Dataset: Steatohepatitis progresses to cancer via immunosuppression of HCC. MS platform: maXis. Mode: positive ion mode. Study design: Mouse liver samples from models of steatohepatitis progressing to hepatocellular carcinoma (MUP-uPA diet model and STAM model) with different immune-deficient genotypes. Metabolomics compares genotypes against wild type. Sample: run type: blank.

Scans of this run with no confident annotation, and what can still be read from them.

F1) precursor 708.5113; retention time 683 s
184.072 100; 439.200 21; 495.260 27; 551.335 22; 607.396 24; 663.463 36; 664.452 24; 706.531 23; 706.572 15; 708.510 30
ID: Ion formula probably C37H75NO9P+. This scan alone may not settle the call. (p = 0.64).
Peaks: 708.510 = C37H75NO9P+ precursor | 664.452 = C34H67NO9P+ | 663.463 = C35H68O9P+ | 607.396 = C31H60O9P+ | 551.335 = C27H52O9P+ | 184.072 = C5H15NO4P+
Structure candidates for C37H75NO9P [M]+, most likely first: CCCCCCCCCCCCCCCC(=O)OCC(COP(=O)(O)OCC[N+](C)(C)C)OC(=O)CCCCCCCCCCCOC: 11% | not listed: 89%

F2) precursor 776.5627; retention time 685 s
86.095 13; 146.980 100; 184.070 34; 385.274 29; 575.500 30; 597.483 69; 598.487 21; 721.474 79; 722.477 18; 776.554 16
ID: Ion formula probably C45H79NO7P+.

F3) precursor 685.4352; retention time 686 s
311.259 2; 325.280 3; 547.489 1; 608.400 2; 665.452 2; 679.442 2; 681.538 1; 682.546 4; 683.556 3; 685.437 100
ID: Ion formula C42H63NaO4P+; adduct and structure open. Another ion of the same compound would help confirm this.

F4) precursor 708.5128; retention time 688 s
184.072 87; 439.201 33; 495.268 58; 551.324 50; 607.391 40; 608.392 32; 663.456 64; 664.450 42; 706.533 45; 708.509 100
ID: Ion formula probably C37H75NO9P+. This scan alone may not settle the call. (p = 0.61).
Peaks: 708.509 = C37H75NO9P+ precursor | 664.450 = C34H67NO9P+ | 663.456 = C35H68O9P+ | 608.392 = C30H59NO9P+ | 607.391 = C31H60O9P+ | 495.268 = C23H44O9P+ | 184.072 = C5H15NO4P+
Structure candidates for C37H75NO9P [M]+, most likely first: CCCCCCCCCCCCCCCC(=O)OCC(COP(=O)(O)OCC[N+](C)(C)C)OC(=O)CCCCCCCCCCCOC: 11% | not listed: 89%

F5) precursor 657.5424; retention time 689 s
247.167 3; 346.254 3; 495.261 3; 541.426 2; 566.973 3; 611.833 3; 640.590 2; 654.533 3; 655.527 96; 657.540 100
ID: Ion formula probably C40H74NaO5+. This scan alone may not settle the call.

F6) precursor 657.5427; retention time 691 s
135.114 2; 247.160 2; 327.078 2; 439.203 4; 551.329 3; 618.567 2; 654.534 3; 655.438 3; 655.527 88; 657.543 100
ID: Ion formula probably C40H74NaO5+. This scan alone may not settle the call.

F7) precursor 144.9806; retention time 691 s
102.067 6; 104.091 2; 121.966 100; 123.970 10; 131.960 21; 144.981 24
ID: Reads as inorganic or metal-containing ion. This scan alone may not settle the call. (p = 0.78)

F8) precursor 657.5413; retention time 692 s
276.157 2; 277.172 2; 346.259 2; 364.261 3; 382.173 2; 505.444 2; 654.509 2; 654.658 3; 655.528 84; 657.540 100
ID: Ion formula probably C40H74NaO5+. This scan alone may not settle the call.

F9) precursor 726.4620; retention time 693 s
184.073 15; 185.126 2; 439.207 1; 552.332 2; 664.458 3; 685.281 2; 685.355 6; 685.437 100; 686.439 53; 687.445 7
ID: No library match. Ranked ion formulas (unconfirmed): C35H68NO14+ (76% of fragment height).

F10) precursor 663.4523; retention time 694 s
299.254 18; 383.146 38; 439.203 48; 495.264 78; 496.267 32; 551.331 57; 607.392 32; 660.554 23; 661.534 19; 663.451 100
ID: Tentatively Tris(2,4-di-tert-butylphenyl)phosphate, CC(C)(C)c1ccc(OP(=O)(Oc2ccc(C(C)(C)C)cc2C(C)(C)C)Oc2ccc(C(C)(C)C)cc2C(C)(C)C)c(C(C)(C)C)c1 (C42H63O4P, [M+H]+). Likely class: Organic phosphoric acids and derivatives. (p = 0.52).
Peaks: 663.451 = C42H64O4P+ precursor | 607.392 = C38H56O4P+ | 551.331 = C34H48O4P+ | 495.264 = C30H40O4P+ | 439.203 = C26H32O4P+
Structure candidates for C42H63O4P [M+H]+, most likely first: Tris(2,4-di-tert-butylphenyl)phosphate, CC(C)(C)c1ccc(OP(=O)(Oc2ccc(C(C)(C)C)cc2C(C)(C)C)Oc2ccc(C(C)(C)C)cc2C(C)(C)C)c(C(C)(C)C)c1: 52% | tris(2,6-ditert-butylphenyl) phosphate, CC(C)(C)c1cccc(C(C)(C)C)c1OP(=O)(Oc1c(C(C)(C)C)cccc1C(C)(C)C)Oc1c(C(C)(C)C)cccc1C(C)(C)C: 4% | not listed: 44%

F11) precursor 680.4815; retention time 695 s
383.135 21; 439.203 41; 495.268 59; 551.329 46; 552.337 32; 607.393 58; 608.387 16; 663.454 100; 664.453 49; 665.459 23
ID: Ion formula probably C42H67NO4P+. Likely class: Organic phosphoric acids and derivatives. (p = 0.86).
Peaks: 664.453 = C41H63NO4P+ | 663.454 = C42H64O4P+ | 608.387 = C37H55NO4P+ | 607.393 = C38H56O4P+ | 551.329 = C34H48O4P+ | 495.268 = C30H40O4P+ | 439.203 = C26H32O4P+

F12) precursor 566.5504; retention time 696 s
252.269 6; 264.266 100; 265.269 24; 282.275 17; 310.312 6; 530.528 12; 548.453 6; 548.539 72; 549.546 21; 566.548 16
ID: A weak lead: Cer 36:1;O2, C36H71NO3, [M+H]+. (p = 0.67).
Peaks: 566.548 = C36H72NO3+ precursor | 548.539 = C36H70NO2+ | 530.528 = C36H68NO+ | 310.312 = C20H40NO+ | 264.266 = C18H34N+ | 252.269 = C17H34N+

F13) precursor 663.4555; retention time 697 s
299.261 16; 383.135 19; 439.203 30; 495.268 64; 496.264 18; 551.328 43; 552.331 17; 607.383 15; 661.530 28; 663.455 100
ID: Tentatively Tris(2,4-di-tert-butylphenyl)phosphate, CC(C)(C)c1ccc(OP(=O)(Oc2ccc(C(C)(C)C)cc2C(C)(C)C)Oc2ccc(C(C)(C)C)cc2C(C)(C)C)c(C(C)(C)C)c1 or a related isomer (C42H63O4P, [M+H]+). (p = 0.58).
Peaks: 663.455 = C42H64O4P+ precursor | 551.328 = C34H48O4P+ | 495.268 = C30H40O4P+ | 439.203 = C26H32O4P+
Structure candidates for C42H63O4P [M+H]+, most likely first: Tris(2,4-di-tert-butylphenyl)phosphate, CC(C)(C)c1ccc(OP(=O)(Oc2ccc(C(C)(C)C)cc2C(C)(C)C)Oc2ccc(C(C)(C)C)cc2C(C)(C)C)c(C(C)(C)C)c1: 49% | tris(2,6-ditert-butylphenyl) phosphate, CC(C)(C)c1cccc(C(C)(C)C)c1OP(=O)(Oc1c(C(C)(C)C)cccc1C(C)(C)C)Oc1c(C(C)(C)C)cccc1C(C)(C)C: 6% | tris(2,3-ditert-butylphenyl) phosphate, CC(C)(C)c1cccc(OP(=O)(Oc2cccc(C(C)(C)C)c2C(C)(C)C)Oc2cccc(C(C)(C)C)c2C(C)(C)C)c1C(C)(C)C: 3% | tris(2,5-ditert-butylphenyl) phosphate, CC(C)(C)c1ccc(C(C)(C)C)c(OP(=O)(Oc2cc(C(C)(C)C)ccc2C(C)(C)C)Oc2cc(C(C)(C)C)ccc2C(C)(C)C)c1: 3% | not listed: 39%

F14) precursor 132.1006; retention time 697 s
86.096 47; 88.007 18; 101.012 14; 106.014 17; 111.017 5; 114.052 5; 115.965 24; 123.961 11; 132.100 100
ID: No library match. Formula: undetermined. Neutral losses: CH2O2 to 86.096. Low-mass fragments fit 86.096 C5H12N+. Possible markers: 86.096 (leucine or isoleucine immonium).

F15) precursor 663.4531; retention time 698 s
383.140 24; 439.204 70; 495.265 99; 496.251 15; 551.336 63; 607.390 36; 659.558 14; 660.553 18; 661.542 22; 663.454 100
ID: Tentatively Tris(2,4-di-tert-butylphenyl)phosphate, CC(C)(C)c1ccc(OP(=O)(Oc2ccc(C(C)(C)C)cc2C(C)(C)C)Oc2ccc(C(C)(C)C)cc2C(C)(C)C)c(C(C)(C)C)c1 or a related isomer (C42H63O4P, [M+H]+). Likely class: Organic phosphoric acids and derivatives. (p = 0.58).
Peaks: 663.454 = C42H64O4P+ precursor | 607.390 = C38H56O4P+ | 495.265 = C30H40O4P+ | 439.204 = C26H32O4P+ | 383.140 = C22H24O4P+
Structure candidates for C42H63O4P [M+H]+, most likely first: Tris(2,4-di-tert-butylphenyl)phosphate, CC(C)(C)c1ccc(OP(=O)(Oc2ccc(C(C)(C)C)cc2C(C)(C)C)Oc2ccc(C(C)(C)C)cc2C(C)(C)C)c(C(C)(C)C)c1: 43% | tris(2,5-ditert-butylphenyl) phosphate, CC(C)(C)c1ccc(C(C)(C)C)c(OP(=O)(Oc2cc(C(C)(C)C)ccc2C(C)(C)C)Oc2cc(C(C)(C)C)ccc2C(C)(C)C)c1: 4% | tris(2,6-ditert-butylphenyl) phosphate, CC(C)(C)c1cccc(C(C)(C)C)c1OP(=O)(Oc1c(C(C)(C)C)cccc1C(C)(C)C)Oc1c(C(C)(C)C)cccc1C(C)(C)C: 4% | tris(2,3-ditert-butylphenyl) phosphate, CC(C)(C)c1cccc(OP(=O)(Oc2cccc(C(C)(C)C)c2C(C)(C)C)Oc2cccc(C(C)(C)C)c2C(C)(C)C)c1C(C)(C)C: 4% | not listed: 45%

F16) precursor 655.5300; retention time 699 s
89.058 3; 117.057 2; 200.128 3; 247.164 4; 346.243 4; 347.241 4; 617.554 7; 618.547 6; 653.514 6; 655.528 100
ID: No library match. Formula: undetermined. Low-mass fragments fit 89.058 C4H9O2+. Possible markers: 89.058 (polyethylene glycol unit).

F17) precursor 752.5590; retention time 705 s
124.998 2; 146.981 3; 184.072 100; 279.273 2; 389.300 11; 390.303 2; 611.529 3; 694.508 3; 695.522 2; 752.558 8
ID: Ion formula probably C43H79NO7P+. Likely class: Glycerophospholipids. This scan alone may not settle the call. (p = 0.84).
Peaks: 752.558 = C43H79NO7P+ precursor | 184.072 = C5H15NO4P+

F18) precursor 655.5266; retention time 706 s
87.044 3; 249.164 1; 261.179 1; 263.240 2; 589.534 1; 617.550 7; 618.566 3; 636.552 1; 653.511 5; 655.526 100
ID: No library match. Formula: undetermined. Low-mass fragments fit 87.044 C4H7O2+.

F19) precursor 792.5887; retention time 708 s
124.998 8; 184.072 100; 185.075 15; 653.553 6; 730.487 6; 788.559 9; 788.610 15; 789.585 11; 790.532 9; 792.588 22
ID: C46H83NO7P+; most likely C46H82NO7P as [M+H]+. No structure assigned. Likely class: Glycerophospholipids. This scan alone may not settle the call. (p = 0.83).
Peaks: 792.588 = C46H83NO7P+ precursor | 184.072 = C5H15NO4P+ | 124.998 = C2H6O4P+

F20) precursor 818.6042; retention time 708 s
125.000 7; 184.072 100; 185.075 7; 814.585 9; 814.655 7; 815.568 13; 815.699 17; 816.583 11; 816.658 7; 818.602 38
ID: Likely the lipid PC O-40:7 (C48H84NO7P, [M+H]+). (p = 0.75).
Peaks: 818.602 = C48H85NO7P+ precursor | 184.072 = C5H15NO4P+ | 125.000 = C2H6O4P+

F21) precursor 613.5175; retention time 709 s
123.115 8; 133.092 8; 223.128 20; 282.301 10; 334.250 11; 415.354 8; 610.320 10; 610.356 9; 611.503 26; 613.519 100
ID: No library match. Formula: undetermined.

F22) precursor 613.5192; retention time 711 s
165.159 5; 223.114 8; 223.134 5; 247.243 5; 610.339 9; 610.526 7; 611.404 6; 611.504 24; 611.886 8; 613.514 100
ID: Ion formula probably C40H69O4+.

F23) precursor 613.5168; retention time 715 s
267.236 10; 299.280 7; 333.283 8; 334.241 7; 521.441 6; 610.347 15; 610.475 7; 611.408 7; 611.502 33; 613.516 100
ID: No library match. Formula: undetermined.

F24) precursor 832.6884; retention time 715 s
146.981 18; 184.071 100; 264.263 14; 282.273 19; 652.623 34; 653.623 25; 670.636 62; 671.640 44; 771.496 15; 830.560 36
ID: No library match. Formula: undetermined. Neutral losses: C6H10O5 to 670.636, C6H12O6 to 652.623.

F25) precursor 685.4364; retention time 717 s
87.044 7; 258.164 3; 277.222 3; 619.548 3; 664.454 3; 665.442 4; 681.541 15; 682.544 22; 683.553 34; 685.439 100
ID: Ion formula C42H63NaO4P+; adduct and structure open. Another ion of the same compound would help confirm this.

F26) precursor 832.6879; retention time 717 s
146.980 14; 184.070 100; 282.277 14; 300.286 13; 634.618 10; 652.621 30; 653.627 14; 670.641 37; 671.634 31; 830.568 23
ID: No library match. Formula: undetermined. Neutral losses: C6H10O5 to 670.641, C6H12O6 to 652.621.

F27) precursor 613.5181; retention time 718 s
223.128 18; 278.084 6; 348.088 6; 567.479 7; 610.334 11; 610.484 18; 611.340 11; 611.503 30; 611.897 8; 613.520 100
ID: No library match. Formula: undetermined. Neutral losses: C2H6O to 567.479.

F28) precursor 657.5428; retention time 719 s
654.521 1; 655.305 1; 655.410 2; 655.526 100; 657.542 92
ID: Ion formula C40H74NaO5+; adduct and structure open.

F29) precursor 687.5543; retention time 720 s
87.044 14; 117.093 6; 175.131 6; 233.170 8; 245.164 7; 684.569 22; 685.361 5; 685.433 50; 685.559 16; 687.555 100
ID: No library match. Formula: undetermined. Low-mass fragments fit 117.093 C6H13O2+, 87.044 C4H7O2+.

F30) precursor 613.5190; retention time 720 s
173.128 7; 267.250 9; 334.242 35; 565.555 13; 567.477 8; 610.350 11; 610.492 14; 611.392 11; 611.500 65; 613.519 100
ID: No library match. Formula: undetermined. Neutral losses: C2H6O to 567.477.

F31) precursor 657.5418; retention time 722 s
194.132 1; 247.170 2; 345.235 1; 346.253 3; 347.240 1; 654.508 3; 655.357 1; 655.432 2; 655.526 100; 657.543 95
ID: Ion formula probably C40H74NaO5+. This scan alone may not settle the call.

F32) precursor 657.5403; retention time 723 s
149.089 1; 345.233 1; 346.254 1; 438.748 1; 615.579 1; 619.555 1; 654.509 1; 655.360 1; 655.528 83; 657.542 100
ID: Reads as inorganic or metal-containing ion. This scan alone may not settle the call. (p = 0.71)

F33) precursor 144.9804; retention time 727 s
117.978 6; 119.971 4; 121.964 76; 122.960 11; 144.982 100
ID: Ion formula probably C2H7ClO3P+. This scan alone may not settle the call.

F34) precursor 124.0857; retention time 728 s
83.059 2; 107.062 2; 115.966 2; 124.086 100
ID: Ion formula probably C6H10N3+. This scan alone may not settle the call.
